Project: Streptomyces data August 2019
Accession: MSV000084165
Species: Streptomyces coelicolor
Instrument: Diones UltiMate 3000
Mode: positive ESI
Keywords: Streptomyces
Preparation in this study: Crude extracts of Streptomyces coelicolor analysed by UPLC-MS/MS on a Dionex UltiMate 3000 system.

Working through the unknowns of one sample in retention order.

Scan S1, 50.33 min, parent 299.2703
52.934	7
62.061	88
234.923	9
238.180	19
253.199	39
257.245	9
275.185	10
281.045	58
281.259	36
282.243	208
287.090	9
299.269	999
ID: Ion formula probably C17H35N2O2+.

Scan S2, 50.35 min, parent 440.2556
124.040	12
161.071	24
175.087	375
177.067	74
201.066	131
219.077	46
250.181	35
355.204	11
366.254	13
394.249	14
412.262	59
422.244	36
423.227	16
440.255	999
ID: Ion formula probably C25H34N3O4+. A better scan would help confirm this. Confidence 0.79.
Fragment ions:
  m/z 440.255 precursor
  m/z 412.262 C24H34N3O3+ (loss of CO)
  m/z 250.181 C15H24NO2+
  m/z 219.077 C11H11N2O3+
  m/z 201.066 C11H9N2O2+
  m/z 177.067 C9H9N2O2+
  m/z 175.087 C10H11N2O+
  m/z 161.071 C9H9N2O+

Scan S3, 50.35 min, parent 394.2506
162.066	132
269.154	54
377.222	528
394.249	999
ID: Ion formula probably C24H32N3O2+. A better scan would help confirm this.

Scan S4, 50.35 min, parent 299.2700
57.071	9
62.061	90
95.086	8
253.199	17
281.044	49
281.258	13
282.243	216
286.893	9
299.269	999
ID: Ion formula probably C17H35N2O2+.

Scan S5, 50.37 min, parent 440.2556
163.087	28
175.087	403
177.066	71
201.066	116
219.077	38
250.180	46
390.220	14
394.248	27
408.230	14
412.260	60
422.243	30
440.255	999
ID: Ion formula probably C25H34N3O4+. A better scan would help confirm this. Confidence 0.78.
Fragment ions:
  m/z 440.255 precursor
  m/z 412.260 C24H34N3O3+ (loss of CO)
  m/z 219.077 C11H11N2O3+
  m/z 177.066 C9H9N2O2+
  m/z 175.087 C10H11N2O+
  m/z 163.087 C9H11N2O+

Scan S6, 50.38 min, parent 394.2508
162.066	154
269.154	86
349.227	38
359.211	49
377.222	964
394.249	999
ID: Ion formula C24H32N3O2+; adduct and structure open. A better scan would help confirm this.

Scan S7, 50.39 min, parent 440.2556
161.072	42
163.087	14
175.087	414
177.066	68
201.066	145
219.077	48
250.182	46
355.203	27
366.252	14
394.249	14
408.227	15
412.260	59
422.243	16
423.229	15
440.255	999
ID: Ion formula probably C25H34N3O4+. A better scan would help confirm this. Confidence 0.79.
Fragment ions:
  m/z 440.255 precursor
  m/z 355.203 C21H27N2O3+ (loss of C4H7NO)
  m/z 250.182 C15H24NO2+
  m/z 219.077 C11H11N2O3+
  m/z 177.066 C9H9N2O2+
  m/z 175.087 C10H11N2O+
  m/z 161.072 C9H9N2O+

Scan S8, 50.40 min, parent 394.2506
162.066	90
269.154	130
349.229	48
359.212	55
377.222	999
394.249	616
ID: Ion formula C24H32N3O2+; adduct and structure open. A better scan would help confirm this.

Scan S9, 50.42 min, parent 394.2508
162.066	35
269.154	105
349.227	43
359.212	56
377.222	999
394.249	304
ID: Ion formula C24H32N3O2+; adduct and structure open. A better scan would help confirm this.

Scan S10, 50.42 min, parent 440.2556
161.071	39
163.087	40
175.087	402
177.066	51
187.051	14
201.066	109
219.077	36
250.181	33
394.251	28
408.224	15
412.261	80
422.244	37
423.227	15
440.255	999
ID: Ion formula probably C25H34N3O4+. A better scan would help confirm this. Confidence 0.79.
Fragment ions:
  m/z 440.255 precursor
  m/z 412.261 C24H34N3O3+ (loss of CO)
  m/z 394.251 C24H32N3O2+ (loss of CH2O2)
  m/z 177.066 C9H9N2O2+
  m/z 175.087 C10H11N2O+
  m/z 163.087 C9H11N2O+
  m/z 161.071 C9H9N2O+

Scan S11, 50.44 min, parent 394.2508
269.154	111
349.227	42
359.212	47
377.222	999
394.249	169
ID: Ion formula C24H32N3O2+; adduct and structure open. A better scan would help confirm this.

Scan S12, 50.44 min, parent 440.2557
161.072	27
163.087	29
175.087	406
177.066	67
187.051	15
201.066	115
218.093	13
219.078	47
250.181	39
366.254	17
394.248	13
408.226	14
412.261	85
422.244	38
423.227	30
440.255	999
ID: Ion formula probably C25H34N3O4+. A better scan would help confirm this. Confidence 0.81.
Fragment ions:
  m/z 440.255 precursor
  m/z 412.261 C24H34N3O3+ (loss of CO)
  m/z 250.181 C15H24NO2+
  m/z 219.078 C11H11N2O3+
  m/z 201.066 C11H9N2O2+
  m/z 175.087 C10H11N2O+
  m/z 163.087 C9H11N2O+
  m/z 161.072 C9H9N2O+

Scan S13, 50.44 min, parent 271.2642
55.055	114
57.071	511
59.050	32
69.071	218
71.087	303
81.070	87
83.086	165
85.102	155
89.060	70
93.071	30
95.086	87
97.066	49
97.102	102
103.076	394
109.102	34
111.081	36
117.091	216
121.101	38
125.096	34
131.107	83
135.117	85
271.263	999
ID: Low-mass fragments fit 117.091 C6H13O2+, 103.076 C5H11O2+, 97.102 C7H13+, 89.060 C4H9O2+, 85.102 C6H13+, 83.086 C6H11+, 71.087 C5H11+, 69.071 C5H9+, 55.055 C4H7+.

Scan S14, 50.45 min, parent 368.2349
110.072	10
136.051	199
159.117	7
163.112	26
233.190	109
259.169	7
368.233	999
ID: Candidate ion formulas, none certain: C22H30N3O2+ 0.88. Top candidate: [M+H]+ of C22H29N3O2. Under C22H30N3O2+: main product ions: 163.112 C11H15O+, 136.051 C6H6N3O+, 110.072 C5H8N3+.

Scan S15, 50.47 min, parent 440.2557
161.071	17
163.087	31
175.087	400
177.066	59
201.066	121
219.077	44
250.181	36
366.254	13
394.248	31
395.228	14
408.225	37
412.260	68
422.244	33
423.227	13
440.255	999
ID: Ion formula probably C25H34N3O4+. A better scan would help confirm this. Confidence 0.81.
Fragment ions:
  m/z 440.255 precursor
  m/z 250.181 C15H24NO2+
  m/z 219.077 C11H11N2O3+
  m/z 201.066 C11H9N2O2+
  m/z 177.066 C9H9N2O2+
  m/z 175.087 C10H11N2O+
  m/z 163.087 C9H11N2O+
  m/z 161.071 C9H9N2O+
